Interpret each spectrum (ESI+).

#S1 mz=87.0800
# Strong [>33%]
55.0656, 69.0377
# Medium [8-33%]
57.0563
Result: Ion formula probably C5H11O+. A better scan would help confirm this. Much of the strong signal is not assigned to this ion. Observed at 14.2 min.

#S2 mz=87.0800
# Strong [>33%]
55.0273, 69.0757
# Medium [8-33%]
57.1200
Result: Composition C5H11O+; not identified further. A better scan would help confirm this. Much of the strong signal is not assigned to this ion. Observed at 14.2 min.

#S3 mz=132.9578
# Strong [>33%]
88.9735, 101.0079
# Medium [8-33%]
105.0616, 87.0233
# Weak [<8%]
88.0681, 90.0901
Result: Reads as inorganic or metal-containing ion. A better scan would help confirm this. Observed at 14.4 min.

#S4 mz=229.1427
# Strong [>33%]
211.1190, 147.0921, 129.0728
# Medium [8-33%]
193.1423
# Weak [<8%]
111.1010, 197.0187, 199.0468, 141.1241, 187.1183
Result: Composition C12H21O4+; not identified further. A better scan would help confirm this. Much of the strong signal is not assigned to this ion. Observed at 14.7 min.

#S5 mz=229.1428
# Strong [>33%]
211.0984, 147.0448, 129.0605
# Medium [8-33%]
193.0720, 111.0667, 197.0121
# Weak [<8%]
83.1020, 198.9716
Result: Ion formula probably C12H21O4+. A better scan would help confirm this. Much of the strong signal is not assigned to this ion. Observed at 15.2 min.

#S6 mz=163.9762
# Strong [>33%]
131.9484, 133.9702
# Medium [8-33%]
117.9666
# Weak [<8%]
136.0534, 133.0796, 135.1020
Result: Reads as inorganic or metal-containing ion. A better scan would help confirm this. Observed at 16.1 min.

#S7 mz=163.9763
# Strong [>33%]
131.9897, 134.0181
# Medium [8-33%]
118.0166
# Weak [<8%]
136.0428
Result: Reads as inorganic or metal-containing ion. A better scan would help confirm this. Observed at 16.6 min.

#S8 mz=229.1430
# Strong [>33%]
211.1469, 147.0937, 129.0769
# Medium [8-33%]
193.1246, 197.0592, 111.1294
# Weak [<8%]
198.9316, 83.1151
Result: Ion formula probably C12H21O4+. A better scan would help confirm this. Much of the strong signal is not assigned to this ion. Observed at 16.6 min.

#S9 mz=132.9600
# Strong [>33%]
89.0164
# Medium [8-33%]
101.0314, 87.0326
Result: Reads as inorganic or metal-containing ion. A better scan would help confirm this. Observed at 16.8 min.

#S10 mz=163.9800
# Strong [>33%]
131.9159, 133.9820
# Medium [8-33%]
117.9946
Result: Reads as inorganic or metal-containing ion. A better scan would help confirm this. Observed at 17.5 min.

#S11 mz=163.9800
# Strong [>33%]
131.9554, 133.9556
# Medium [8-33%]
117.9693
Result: Reads as iron adduct ion (FeC6H6NO+). A better scan would help confirm this. Observed at 18.1 min.

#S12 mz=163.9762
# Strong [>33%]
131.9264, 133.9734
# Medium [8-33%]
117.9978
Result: Reads as inorganic or metal-containing ion. A better scan would help confirm this. Observed at 18.4 min.

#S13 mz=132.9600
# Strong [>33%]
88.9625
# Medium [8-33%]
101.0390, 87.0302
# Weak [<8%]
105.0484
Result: Reads as inorganic or metal-containing ion. A better scan would help confirm this. Observed at 18.5 min.

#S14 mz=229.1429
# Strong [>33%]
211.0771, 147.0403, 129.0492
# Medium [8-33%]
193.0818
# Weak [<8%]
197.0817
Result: Ion formula probably C12H21O4+. A better scan would help confirm this. Much of the strong signal is not assigned to this ion. Observed at 18.5 min.

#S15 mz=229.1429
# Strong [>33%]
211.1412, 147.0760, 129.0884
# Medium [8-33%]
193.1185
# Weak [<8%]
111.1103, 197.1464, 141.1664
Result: Ion formula probably C12H21O4+. A better scan would help confirm this. Much of the strong signal is not assigned to this ion. Observed at 19.2 min.

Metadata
Organism: Homo sapiens
Instrument: LTQ Orbitrap Velos (Thermo Scientific)
Material: maternal plasma
Dataset: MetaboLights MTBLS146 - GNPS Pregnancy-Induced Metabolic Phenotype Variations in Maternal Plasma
